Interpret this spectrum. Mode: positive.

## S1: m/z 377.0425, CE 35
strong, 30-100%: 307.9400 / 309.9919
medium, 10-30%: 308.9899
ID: Reads as inorganic or metal-containing ion. A better scan would help confirm this. (p = 0.78). RT = 3278 s

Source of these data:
Listed for the study as a whole: Jatropha curcas, blank sample
Acquired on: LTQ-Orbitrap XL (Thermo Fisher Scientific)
Sample metadata: dev stage: stage 3; tissue: fruit; organism: Jatropha curcas; isolate: KDRI2022_SE15_JC0003
Data set: Comparison of fruit metabolites among developmental stages of Jatropha curcas
Accession: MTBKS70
